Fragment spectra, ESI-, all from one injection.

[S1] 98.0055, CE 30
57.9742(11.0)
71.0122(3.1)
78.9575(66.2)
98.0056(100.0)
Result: Reads as inorganic or metal-containing ion. Estimated probability 0.80. tR 1.7 min.

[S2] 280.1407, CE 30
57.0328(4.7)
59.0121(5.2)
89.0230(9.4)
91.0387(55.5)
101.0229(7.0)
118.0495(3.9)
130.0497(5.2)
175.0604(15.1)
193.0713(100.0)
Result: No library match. Formula: undetermined. By mass alone: 91.0387 C3H7O3-, 89.0230 C3H5O3-, 59.0121 C2H3O2-. tR 1.8 min.

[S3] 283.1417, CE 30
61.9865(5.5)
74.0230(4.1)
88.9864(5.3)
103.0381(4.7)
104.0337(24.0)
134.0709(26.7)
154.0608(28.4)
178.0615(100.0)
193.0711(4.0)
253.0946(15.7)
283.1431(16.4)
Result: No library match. Tentative formulas, best first: C12H19N4O4- (score 0.20, explains 100%). By mass alone: 104.0337 C3H6NO3-. tR 1.8 min.

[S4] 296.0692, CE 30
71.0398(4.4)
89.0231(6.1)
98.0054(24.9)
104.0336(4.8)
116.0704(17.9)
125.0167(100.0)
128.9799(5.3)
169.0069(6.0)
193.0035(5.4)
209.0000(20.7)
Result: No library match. Formula: undetermined. By mass alone: 116.0704 C5H10NO2-, 89.0231 C3H5O3-. tR 1.8 min.

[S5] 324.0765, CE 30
59.0124(20.1) [C2H3O2-]
72.9917(36.0)
85.0277(4.3)
89.0227(6.1) [C3H5O3-]
101.0228(5.9)
103.0023(13.8) [C3H3O4-]
113.0230(18.5)
148.0427(100.0)
152.0708(6.4)
190.0536(9.5)
196.0613(5.5)
232.0647(3.7)
Result: Ion formula probably C11H13F3N3O5-. Another ion of the same compound would help confirm this. Estimated probability 0.55. tR 1.8 min.

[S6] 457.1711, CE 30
55.0687(15.3)
68.0664(14.4)
125.0167(100.0) [C5H5N2S-]
161.8182(17.7)
Result: [2M-H]- of C9H15N3O2S; best candidate, uncertain: Ergothioneine, C[N+](C)(C)C(Cc1cnc([S-])[nH]1)C(=O)O. Another ion of the same compound would help confirm this. Estimated probability 0.50. tR 1.8 min.

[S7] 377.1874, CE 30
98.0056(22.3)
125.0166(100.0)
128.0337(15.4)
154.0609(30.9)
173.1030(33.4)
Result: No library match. Tentative formulas, best first: C20H29N2O3S- (score 0.12, explains 100%). tR 1.8 min.

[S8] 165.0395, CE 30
57.0331(2.7) [C3H5O-]
59.0122(4.6) [C2H3O2- acetate or sugar cross-ring ion]
72.9915(3.6) [C2HO3-]
75.0072(58.6) [C2H3O3-]
85.0280(2.6) [C4H5O2-]
87.0074(2.2)
89.0229(4.0) [C3H5O3-]
96.9682(4.3)
101.0229(1.9)
111.0072(2.9) [C5H3O3-]
121.0283(2.1)
122.0597(3.4)
129.0181(15.8) [C5H5O4-]
147.0288(18.0) [C5H7O5-]
147.0438(3.8)
165.0397(100.0) [C5H9O6- (precursor)]
Result: [M-H]- of C5H10O6, probably Xylonic acid, O=C(O)C(O)C(O)C(O)CO. Estimated probability 0.76. tR 1.8 min.
Structure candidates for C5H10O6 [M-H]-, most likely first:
- Xylonic acid, O=C(O)C(O)C(O)C(O)CO, p=0.76
- none of these, p=0.24

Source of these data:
Organism or sample type: Mus musculus
Mass spectrometer: Thermo Q Exactive Orbitrap
Sample metadata: strain: C57BL/6; method: negative mode; time: day 21 after surgery; treatment: unilateral ischemia-reperfusion (UIR); material: kidney; chromatography: Reversed phase; ACQUITY UPLC® HSS T3 column
Title: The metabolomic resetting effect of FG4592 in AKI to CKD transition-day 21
